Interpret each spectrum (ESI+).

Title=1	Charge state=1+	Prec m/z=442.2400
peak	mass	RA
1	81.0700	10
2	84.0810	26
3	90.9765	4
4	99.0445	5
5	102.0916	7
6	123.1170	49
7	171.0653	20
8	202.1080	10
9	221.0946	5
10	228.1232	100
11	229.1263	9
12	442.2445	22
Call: Small ions: 123.1170 C9H15+, 102.0916 C5H12NO+, 84.0810 C5H10N+, 81.0700 C6H9+. RT = 2.5 min

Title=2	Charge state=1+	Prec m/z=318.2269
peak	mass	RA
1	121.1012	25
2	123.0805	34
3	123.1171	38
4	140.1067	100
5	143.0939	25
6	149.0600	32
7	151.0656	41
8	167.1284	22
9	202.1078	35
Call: Best ion formula, uncertain: C16H32NO5+. This scan alone may not settle the call. RT = 2.5 min.
Fragment ions: 121.1012 C9H13+ | 123.0805 C8H11O+ | 123.1171 C9H15+ | 149.0600 C9H9O2+ | 202.1078 C9H16NO4+

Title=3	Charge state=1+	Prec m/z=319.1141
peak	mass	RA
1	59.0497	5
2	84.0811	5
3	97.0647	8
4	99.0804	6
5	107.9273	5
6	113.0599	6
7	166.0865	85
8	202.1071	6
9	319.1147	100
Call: Candidate ion formulas, none certain: C12H19N2O8+, score 0.81. Top candidate: [M+H]+ of C12H18N2O8. If C12H19N2O8+: peaks explained: 202.1071 C9H16NO4+, 166.0865 C9H12NO2+, 113.0599 C6H9O2+, 99.0804 C6H11O+, 97.0647 C6H9O+, 84.0811 C5H10N+, 59.0497 C3H7O+. RT = 2.5 min

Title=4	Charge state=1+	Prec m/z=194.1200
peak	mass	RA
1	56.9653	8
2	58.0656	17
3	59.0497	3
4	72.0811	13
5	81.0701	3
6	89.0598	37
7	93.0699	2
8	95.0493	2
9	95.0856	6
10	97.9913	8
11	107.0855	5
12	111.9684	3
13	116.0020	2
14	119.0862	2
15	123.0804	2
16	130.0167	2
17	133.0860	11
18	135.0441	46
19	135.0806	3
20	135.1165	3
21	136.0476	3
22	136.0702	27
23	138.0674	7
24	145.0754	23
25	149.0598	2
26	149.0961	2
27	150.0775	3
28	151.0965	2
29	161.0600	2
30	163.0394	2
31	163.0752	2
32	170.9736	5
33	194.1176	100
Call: C11H16NO2+; most likely C11H15NO2 as [M+H]+. No structure assigned. RT = 2.5 min.
Fragment ions: 58.0656 C3H8N+ | 59.0497 C3H7O+ | 72.0811 C4H10N+ | 81.0701 C6H9+ | 93.0699 C7H9+ | 95.0493 C6H7O+ | 95.0856 C7H11+ | 107.0855 C8H11+ | 119.0862 C9H11+ | 123.0804 C8H11O+ | 135.0441 C8H7O2+ | 135.0806 C9H11O+ | 135.1165 C10H15+ | 138.0674 C8H10O2+• | 149.0598 C9H9O2+ | 149.0961 C10H13O+ | 163.0752 C10H11O2+ | 194.1176 precursor

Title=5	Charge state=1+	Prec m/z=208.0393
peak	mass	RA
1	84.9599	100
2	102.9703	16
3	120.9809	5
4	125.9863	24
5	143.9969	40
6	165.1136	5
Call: Likely calcium adduct ion: CaC7H10N3O2+. RT = 2.5 min

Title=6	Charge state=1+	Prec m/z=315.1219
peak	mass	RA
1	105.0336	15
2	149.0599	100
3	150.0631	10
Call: Likely Diethylene glycol dibenzoate, O=C(OCCOCCOC(=O)c1ccccc1)c1ccccc1 (C18H18O5, [M+H]+). RT = 2.5 min.
Chance of each structure for C18H18O5 [M+H]+: Diethylene glycol dibenzoate, O=C(OCCOCCOC(=O)c1ccccc1)c1ccccc1 0.84 | other 0.16
Fragment ions: 105.0336 C7H5O+ benzoyl | 149.0599 C9H9O2+

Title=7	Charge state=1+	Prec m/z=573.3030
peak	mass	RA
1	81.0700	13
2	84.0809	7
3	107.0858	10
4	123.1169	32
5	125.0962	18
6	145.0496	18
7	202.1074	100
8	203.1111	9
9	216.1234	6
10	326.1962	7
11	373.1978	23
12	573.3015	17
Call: Small ions: 125.0962 C8H13O+, 123.1169 C9H15+, 107.0858 C8H11+, 84.0809 C5H10N+, 81.0700 C6H9+. RT = 2.5 min

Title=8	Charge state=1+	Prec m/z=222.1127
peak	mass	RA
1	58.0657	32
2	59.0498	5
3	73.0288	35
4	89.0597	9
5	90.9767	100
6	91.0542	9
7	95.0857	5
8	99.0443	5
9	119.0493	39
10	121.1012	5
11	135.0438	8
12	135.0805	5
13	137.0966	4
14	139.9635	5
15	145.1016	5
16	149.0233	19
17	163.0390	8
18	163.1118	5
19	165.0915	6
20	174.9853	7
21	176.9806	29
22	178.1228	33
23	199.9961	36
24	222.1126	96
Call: Best ion formula, uncertain: C12H16NO3+. RT = 2.6 min

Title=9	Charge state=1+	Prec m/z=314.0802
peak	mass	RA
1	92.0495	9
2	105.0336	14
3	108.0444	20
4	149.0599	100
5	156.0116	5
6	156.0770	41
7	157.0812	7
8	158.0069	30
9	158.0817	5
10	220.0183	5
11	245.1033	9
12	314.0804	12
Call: Candidate ion formulas, none certain: C12H16N3O5S+, score 0.68. Top candidate: [M+H]+ of C12H15N3O5S. If C12H16N3O5S+: peaks explained: 220.0183 C9H6N3O2S+, 158.0817 C7H12NO3+, 156.0770 C6H10N3O2+, 156.0116 C6H6NO2S+, 149.0599 C9H9O2+, 108.0444 C6H6NO+, 105.0336 C7H5O+, 92.0495 C6H6N+. RT = 2.6 min

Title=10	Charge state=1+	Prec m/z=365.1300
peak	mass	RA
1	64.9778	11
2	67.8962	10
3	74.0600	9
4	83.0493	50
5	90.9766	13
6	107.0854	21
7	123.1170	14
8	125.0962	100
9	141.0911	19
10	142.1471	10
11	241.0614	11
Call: Candidate ion formulas, none certain: C21H18FN2O3+, score 0.24. Small ions: 123.1170 C9H15+, 107.0854 C8H11+, 83.0493 C5H7O+, 74.0600 C3H8NO+. RT = 2.6 min

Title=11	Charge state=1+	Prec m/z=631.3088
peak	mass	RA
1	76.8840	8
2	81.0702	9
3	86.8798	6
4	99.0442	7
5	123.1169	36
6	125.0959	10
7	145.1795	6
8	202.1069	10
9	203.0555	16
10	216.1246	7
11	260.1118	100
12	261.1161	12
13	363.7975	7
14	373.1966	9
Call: Best ion formula, uncertain: C32H48NaO11+. Another ion of the same compound would help confirm this. Much of the strong signal is not assigned to this ion. RT = 2.6 min

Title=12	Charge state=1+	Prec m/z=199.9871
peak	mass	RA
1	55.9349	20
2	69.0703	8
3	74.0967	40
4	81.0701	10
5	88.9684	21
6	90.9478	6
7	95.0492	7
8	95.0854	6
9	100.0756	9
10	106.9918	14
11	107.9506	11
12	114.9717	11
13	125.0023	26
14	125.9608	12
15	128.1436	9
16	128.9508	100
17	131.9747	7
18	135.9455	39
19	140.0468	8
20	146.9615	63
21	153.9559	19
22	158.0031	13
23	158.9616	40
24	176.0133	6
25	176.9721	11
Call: Likely iron adduct ion: FeC5H8N2O3+. RT = 2.6 min

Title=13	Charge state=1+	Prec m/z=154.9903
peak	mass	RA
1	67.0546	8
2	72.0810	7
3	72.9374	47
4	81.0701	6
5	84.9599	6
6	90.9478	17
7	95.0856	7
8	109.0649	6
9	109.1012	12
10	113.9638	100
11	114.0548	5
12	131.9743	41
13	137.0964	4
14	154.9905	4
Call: Likely iron adduct ion: FeC4H7N2O+. RT = 2.6 min

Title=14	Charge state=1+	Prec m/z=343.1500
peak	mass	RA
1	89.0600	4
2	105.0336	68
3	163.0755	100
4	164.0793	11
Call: Candidate ion formulas, none certain: C15H23N2O7+, score 0.53. Top candidate: [M+H]+ of C15H22N2O7. If C15H23N2O7+: fragment formulas: 163.0755 C10H11O2+, 105.0336 C7H5O+, 89.0600 C4H9O2+. RT = 2.6 min

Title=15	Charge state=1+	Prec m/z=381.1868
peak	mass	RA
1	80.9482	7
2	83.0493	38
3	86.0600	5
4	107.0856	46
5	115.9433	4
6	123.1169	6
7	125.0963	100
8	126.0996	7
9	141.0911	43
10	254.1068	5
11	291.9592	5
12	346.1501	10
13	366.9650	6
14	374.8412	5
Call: Best ion formula, uncertain: C18H30NaO7+. Another ion of the same compound would help confirm this. RT = 2.6 min.
Fragment ions: 83.0493 C5H7O+ | 107.0856 C8H11+ | 123.1169 C9H15+ | 125.0963 C8H13O+ | 141.0911 C8H13O2+

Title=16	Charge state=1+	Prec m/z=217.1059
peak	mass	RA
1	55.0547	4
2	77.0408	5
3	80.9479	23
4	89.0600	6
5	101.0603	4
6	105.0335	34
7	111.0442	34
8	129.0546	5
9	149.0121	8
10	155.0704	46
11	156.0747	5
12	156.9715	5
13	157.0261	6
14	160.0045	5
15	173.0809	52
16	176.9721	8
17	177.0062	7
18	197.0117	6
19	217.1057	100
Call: Candidate ion formulas, none certain: C10H17O5+, score 0.23. Small ions: 101.0603 C5H9O2+, 89.0600 C4H9O2+, 55.0547 C4H7+. RT = 2.7 min

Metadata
Acquired on: Q Exactive
Run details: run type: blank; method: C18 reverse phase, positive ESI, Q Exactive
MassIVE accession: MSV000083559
